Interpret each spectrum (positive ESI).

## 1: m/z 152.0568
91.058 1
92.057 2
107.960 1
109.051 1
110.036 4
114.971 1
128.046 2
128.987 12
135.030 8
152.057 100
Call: The ion is C5H6N5O+. RT = 1.2 min

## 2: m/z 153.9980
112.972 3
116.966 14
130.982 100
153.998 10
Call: Likely inorganic or metal-containing ion. (p = 0.80). RT = 1.2 min

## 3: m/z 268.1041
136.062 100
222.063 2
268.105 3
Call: Likely Adenosine, Nc1ncnc2c1ncn2C1OC(CO)C(O)C1O (C10H13N5O4, [M+H]+). (p = 0.74). RT = 1.3 min.
Annotated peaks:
  268.105 C10H14N5O4+ precursor
  136.062 C5H6N5+ protonated adenine
Candidates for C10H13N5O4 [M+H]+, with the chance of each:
  Adenosine, Nc1ncnc2c1ncn2C1OC(CO)C(O)C1O, p=0.74
  not listed, p=0.26

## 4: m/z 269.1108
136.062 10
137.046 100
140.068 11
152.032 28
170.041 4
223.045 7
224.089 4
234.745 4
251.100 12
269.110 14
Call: Tentatively gamma-glutamylvaline, CC(C)C(NC(=O)CCC(N)C(=O)O)C(=O)O (C10H18N2O5, [M+Na]+). Likely class: Carboxylic acids and derivatives. Another ion of the same compound would help confirm this. (p = 0.65). RT = 1.3 min.
Annotated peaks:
  269.110 C10H18N2NaO5+ precursor
  152.032 C5H7NNaO3+
  140.068 C5H11NNaO2+
  137.046 C4H9O5+
  136.062 C4H10NO4+

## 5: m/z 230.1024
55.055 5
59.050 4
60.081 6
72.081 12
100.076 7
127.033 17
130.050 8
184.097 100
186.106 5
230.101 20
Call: Likely formula C10H15NO5 ([M+H]+, ion C10H16NO5+). (p = 0.79). RT = 1.3 min.
Annotated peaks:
  230.101 C10H16NO5+ precursor
  184.097 C9H14NO3+ (loss of CH2O2)
  130.050 C5H8NO3+
  100.076 C5H10NO+
  72.081 C4H10N+
  60.081 C3H10N+
  59.050 C3H7O+
  55.055 C4H7+
Candidates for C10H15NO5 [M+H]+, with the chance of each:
  CC(C)C(C(=O)O)N1C(=O)CCC1C(=O)O (in silico), p=0.16
  CC(C)C(C(=O)O)N1CC(C(=O)O)CC1=O, p=0.05
  not listed, p=0.79

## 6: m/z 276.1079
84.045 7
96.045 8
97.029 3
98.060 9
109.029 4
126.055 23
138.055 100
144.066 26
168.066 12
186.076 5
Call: Likely N-Acetylmuramic Acid, CC(=O)NC1C(O)OC(CO)C(O)C1OC(C)C(=O)O (C11H19NO8, [M+H-H2O]+). Likely class: Organooxygen compounds. (p = 0.77). RT = 1.5 min.
Annotated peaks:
  186.076 C8H12NO4+ (loss of C3H6O3)
  168.066 C8H10NO3+
  144.066 C6H10NO3+
  138.055 C7H8NO2+
  126.055 C6H8NO2+
  98.060 C5H8NO+
  96.045 C5H6NO+
  84.045 C4H6NO+
Candidates, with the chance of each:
  N-Acetylmuramic Acid, CC(=O)NC1C(O)OC(CO)C(O)C1OC(C)C(=O)O as [M+H-H2O]+, p=0.77
  CC(O)=NC1C2OCC(O2)C(O)C1OC(C)C(=O)O as [M+H]+, p=0.13
  not listed, p=0.10

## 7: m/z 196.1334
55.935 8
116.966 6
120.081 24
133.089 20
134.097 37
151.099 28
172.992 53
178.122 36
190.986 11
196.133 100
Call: The ion is C11H18NO2+. (p = 1.00). RT = 1.8 min.
Annotated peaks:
  196.133 C11H18NO2+ precursor
  178.122 C11H16NO+ (loss of H2O)
  151.099 C9H13NO+•
  134.097 C9H12N+ (loss of C2H6O2)
  120.081 C8H10N+ (loss of C3H8O2)

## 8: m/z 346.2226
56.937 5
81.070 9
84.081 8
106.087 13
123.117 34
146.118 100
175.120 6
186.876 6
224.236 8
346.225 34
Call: Likely formula C17H31NO6 ([M+H]+, ion C17H32NO6+). (p = 0.81). RT = 1.9 min.
Annotated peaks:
  346.225 C17H32NO6+ precursor
  146.118 C7H16NO2+
  123.117 C9H15+
  106.087 C4H12NO2+
  84.081 C5H10N+
  81.070 C6H9+
Candidates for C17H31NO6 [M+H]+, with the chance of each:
  CC(C)(O)CON1C(C)(C)CC(OC(=O)CCC(=O)O)CC1(C)C, p=0.30
  CC1(C)CC(OC(=O)CCC(=O)O)CC(C)(C)N1CCOCCO (in silico), p=0.03
  not listed, p=0.67

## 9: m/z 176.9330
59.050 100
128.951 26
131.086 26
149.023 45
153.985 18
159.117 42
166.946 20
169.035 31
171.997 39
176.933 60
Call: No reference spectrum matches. No confident formula. RT = 2.2 min

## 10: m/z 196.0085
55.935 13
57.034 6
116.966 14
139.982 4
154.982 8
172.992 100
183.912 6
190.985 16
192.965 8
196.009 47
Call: Likely inorganic or metal-containing ion. (p = 0.80). RT = 2.6 min

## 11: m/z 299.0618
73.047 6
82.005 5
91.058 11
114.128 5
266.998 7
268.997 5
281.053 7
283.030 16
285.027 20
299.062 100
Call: Likely metal adduct ion. (p = 0.52). RT = 2.6 min

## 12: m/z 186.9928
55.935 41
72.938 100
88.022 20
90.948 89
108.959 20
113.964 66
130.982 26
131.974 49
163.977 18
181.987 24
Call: Likely inorganic or metal-containing ion. (p = 0.80). RT = 3.1 min

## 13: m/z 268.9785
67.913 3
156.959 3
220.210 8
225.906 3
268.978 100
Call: Likely inorganic or metal-containing ion. (p = 0.65). RT = 3.6 min

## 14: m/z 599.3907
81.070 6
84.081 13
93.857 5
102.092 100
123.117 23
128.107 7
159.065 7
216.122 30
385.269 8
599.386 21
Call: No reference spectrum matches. No confident formula. By mass alone: 128.107 C7H14NO+, 123.117 C9H15+, 102.092 C5H12NO+, 84.081 C5H10N+, 81.070 C6H9+. RT = 3.8 min

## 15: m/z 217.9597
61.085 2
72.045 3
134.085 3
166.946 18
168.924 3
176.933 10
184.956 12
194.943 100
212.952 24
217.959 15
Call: Likely inorganic or metal-containing ion. (p = 0.80). RT = 3.9 min

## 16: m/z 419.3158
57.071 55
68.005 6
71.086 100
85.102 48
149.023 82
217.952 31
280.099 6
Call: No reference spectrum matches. No confident formula. By mass alone: 149.023 C8H5O3+, 85.102 C6H13+, 71.086 C5H11+. Possible markers: 149.023 (phthalate). RT = 4.9 min

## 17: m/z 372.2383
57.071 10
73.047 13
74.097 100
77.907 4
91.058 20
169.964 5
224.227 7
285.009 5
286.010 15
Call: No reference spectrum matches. Ranked ion formulas (unconfirmed): C19H34NO6+, score 0.19. By mass alone: 74.097 C4H12N+. RT = 5.8 min

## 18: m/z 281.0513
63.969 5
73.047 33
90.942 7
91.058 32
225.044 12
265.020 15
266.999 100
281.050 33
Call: Likely siloxane background ion. (p = 0.95). RT = 6.1 min

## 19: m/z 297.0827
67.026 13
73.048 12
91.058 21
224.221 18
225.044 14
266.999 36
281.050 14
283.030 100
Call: Reads as iron adduct ion (FeC10H25O4S+). (p = 0.68). RT = 6.3 min

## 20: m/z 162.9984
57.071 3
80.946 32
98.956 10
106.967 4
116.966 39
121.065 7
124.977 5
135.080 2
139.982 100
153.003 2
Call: Likely inorganic or metal-containing ion. (p = 0.80). RT = 9.1 min

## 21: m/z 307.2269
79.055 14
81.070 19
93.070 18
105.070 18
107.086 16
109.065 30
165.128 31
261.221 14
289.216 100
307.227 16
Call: The ion is C19H31O3+. (p = 1.00). RT = 10.1 min.
Annotated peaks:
  307.227 C19H31O3+ precursor
  261.221 C18H29O+ (loss of CH2O2)
  165.128 C11H17O+
  109.065 C7H9O+
  107.086 C8H11+
  105.070 C8H9+
  93.070 C7H9+
  81.070 C6H9+
  79.055 C6H7+

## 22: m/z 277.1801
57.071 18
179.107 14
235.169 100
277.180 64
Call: [M+H]+ of C17H24O3; a weak lead is (2,6-ditert-butyl-4-formylphenyl) acetate, CC(=O)Oc1c(C(C)(C)C)cc(C=O)cc1C(C)(C)C or something close to it. (p = 0.51). RT = 10.3 min.
Annotated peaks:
  277.180 C17H25O3+ precursor
  235.169 C15H23O2+ (loss of C2H2O)
  179.107 C11H15O2+ (loss of C6H10O)
  57.071 C4H9+
Candidates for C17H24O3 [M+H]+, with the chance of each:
  (2,6-ditert-butyl-4-formylphenyl) acetate, CC(=O)Oc1c(C(C)(C)C)cc(C=O)cc1C(C)(C)C, p=0.21
  (2,4-ditert-butyl-6-formylphenyl) acetate, CC(=O)Oc1c(C=O)cc(C(C)(C)C)cc1C(C)(C)C, p=0.05
  (3,6-ditert-butyl-2-formylphenyl) acetate, CC(=O)Oc1c(C(C)(C)C)ccc(C(C)(C)C)c1C=O, p=0.03
  CC(=O)OC=C1C=C(C(C)(C)C)C(=O)C(C(C)(C)C)=C1, p=0.03
  not listed, p=0.68

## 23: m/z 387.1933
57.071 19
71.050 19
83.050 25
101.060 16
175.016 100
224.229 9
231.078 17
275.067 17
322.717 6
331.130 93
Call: Tentative composition C21H27N2O5+. (p = 0.75). RT = 10.8 min.
Annotated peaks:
  331.130 C17H19N2O5+ (loss of C4H8)
  275.067 C13H11N2O5+
  231.078 C12H11N2O3+
  101.060 C5H9O2+
  83.050 C5H7O+
  71.050 C4H7O+
  57.071 C4H9+

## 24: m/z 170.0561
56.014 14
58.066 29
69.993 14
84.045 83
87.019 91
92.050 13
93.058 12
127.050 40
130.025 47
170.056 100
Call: Likely formula C6H7N3O3 ([M+H]+, ion C6H8N3O3+). (p = 0.86). RT = 11.0 min.
Annotated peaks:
  170.056 C6H8N3O3+ precursor
  130.025 C3H4N3O3+ (loss of C3H4)
  127.050 C5H7N2O2+ (loss of HNCO)
  87.019 C2H3N2O2+ (loss of C4H5NO)
  84.045 C4H6NO+ (loss of C2H2N2O2)
  69.993 C2NO2+
  58.066 C3H8N+
  56.014 C2H2NO+
Candidates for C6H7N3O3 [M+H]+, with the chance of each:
  6-prop-2-enoxy-1H-1,3,5-triazine-2,4-dione, C=CCOc1nc(=O)[nH]c(=O)[nH]1, p=0.12
  1-prop-2-enyl-1,3,5-triazinane-2,4,6-trione, C=CCn1c(=O)[nH]c(=O)[nH]c1=O, p=0.12
  not listed, p=0.76

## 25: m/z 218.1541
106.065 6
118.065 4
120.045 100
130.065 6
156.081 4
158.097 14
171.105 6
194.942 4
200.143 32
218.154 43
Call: Likely formula C14H19NO ([M+H]+, ion C14H20NO+). (p = 0.74). RT = 11.0 min.
Annotated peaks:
  218.154 C14H20NO+ precursor
  200.143 C14H18N+ (loss of H2O)
  158.097 C11H12N+ (loss of C3H8O)
  130.065 C9H8N+ (loss of C5H12O)
  120.045 C7H6NO+ (loss of C7H14)
  106.065 C7H8N+

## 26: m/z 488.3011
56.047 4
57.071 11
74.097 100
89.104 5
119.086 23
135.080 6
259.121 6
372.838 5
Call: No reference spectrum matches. Ranked ion formulas (unconfirmed): C28H42NO6+, score 0.71. Under C28H42NO6+: peaks explained: 135.080 C9H11O+, 119.086 C9H11+, 74.097 C4H12N+, 57.071 C4H9+. RT = 11.2 min

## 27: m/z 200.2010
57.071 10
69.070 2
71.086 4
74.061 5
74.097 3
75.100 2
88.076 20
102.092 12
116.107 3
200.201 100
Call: [M+H]+ of C12H25NO; probably Dodecanamide, CCCCCCCCCCCC(N)=O or a near isomer. (p = 0.76). RT = 11.3 min.
Annotated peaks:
  200.201 C12H26NO+ precursor
  116.107 C6H14NO+ (loss of C6H12)
  102.092 C5H12NO+ (loss of C7H14)
  88.076 C4H10NO+
  74.097 C4H12N+
  74.061 C3H8NO+
  71.086 C5H11+
  69.070 C5H9+
  57.071 C4H9+
Candidates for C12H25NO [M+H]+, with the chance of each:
  Dodecanamide, CCCCCCCCCCCC(N)=O, p=0.76
  not listed, p=0.24

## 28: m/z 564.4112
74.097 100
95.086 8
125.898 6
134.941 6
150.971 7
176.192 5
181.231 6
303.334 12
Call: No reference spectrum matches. Ranked ion formulas (unconfirmed): C29H58NO9+, score 0.44. By mass alone: 95.086 C7H11+, 74.097 C4H12N+. RT = 11.3 min

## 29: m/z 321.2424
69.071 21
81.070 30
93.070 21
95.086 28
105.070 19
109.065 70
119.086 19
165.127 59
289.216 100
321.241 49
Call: Likely formula C20H32O3 ([M+H]+, ion C20H33O3+). (p = 0.83). RT = 11.4 min.
Annotated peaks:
  321.241 C20H33O3+ precursor
  165.127 C11H17O+
  119.086 C9H11+
  109.065 C7H9O+
  105.070 C8H9+
  95.086 C7H11+
  93.070 C7H9+
  81.070 C6H9+
  69.071 C5H9+

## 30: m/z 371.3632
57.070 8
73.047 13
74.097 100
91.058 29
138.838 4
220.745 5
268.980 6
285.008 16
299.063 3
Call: Tentative composition C22H47N2O2+. (p = 0.78). RT = 11.4 min.
Annotated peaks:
  74.097 C4H12N+
  57.070 C4H9+

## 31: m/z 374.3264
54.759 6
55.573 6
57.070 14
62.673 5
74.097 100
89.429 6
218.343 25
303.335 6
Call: The ion is C21H44NO4+. (p = 0.93). RT = 11.5 min.
Annotated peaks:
  74.097 C4H12N+
  57.070 C4H9+
Candidates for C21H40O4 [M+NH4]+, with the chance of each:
  [(Z)-Octadec-9-Enyl] (2r)-2,3-Bis(Oxidanyl)propanoate, CCCCCCCCC=CCCCCCCCCOC(=O)C(O)CO, p=0.11
  not listed, p=0.89

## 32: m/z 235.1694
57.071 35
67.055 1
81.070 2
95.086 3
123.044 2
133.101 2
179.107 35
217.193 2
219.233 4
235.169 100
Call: [M+H]+ of C15H22O2; a weak lead is 3,5-Ditert-butyl-4-hydroxybenzaldehyde, CC(C)(C)c1cc(C=O)cc(C(C)(C)C)c1O or something close to it. (p = 0.58). RT = 11.7 min.
Annotated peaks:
  235.169 C15H23O2+ precursor
  179.107 C11H15O2+ (loss of C4H8)
  133.101 C10H13+
  123.044 C7H7O2+
  95.086 C7H11+
  81.070 C6H9+
  67.055 C5H7+
  57.071 C4H9+
Candidates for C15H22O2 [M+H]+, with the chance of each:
  3,5-Ditert-butyl-4-hydroxybenzaldehyde, CC(C)(C)c1cc(C=O)cc(C(C)(C)C)c1O, p=0.43
  3,5-Di-tert-butylsalicylaldehyde, CC(C)(C)c1cc(C=O)c(O)c(C(C)(C)C)c1, p=0.06
  not listed, p=0.51

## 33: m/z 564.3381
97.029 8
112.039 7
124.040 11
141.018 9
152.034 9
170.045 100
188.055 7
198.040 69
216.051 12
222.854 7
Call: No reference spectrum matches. No confident formula. By mass alone: 124.040 C6H6NO2+, 112.039 C5H6NO2+, 97.029 C5H5O2+. RT = 11.7 min

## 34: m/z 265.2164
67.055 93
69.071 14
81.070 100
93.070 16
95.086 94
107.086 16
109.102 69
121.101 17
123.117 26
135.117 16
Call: A weak lead: FA 16:3 methyl ester, C17H28O2, [M+H]+. (p = 0.58). RT = 11.8 min.
Annotated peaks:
  135.117 C10H15+
  123.117 C9H15+
  121.101 C9H13+
  109.102 C8H13+
  107.086 C8H11+
  95.086 C7H11+
  93.070 C7H9+
  81.070 C6H9+
  69.071 C5H9+
  67.055 C5H7+

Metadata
Source: Pleurocapsa sp. PCC 7327
Acquired on: Q Exactive HF
Study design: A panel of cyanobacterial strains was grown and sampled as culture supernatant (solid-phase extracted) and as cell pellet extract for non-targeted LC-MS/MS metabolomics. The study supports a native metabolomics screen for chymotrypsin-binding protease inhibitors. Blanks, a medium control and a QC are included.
Extract: methanol-water (4:1)
Method: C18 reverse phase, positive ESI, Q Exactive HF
Material: cell pellet
Data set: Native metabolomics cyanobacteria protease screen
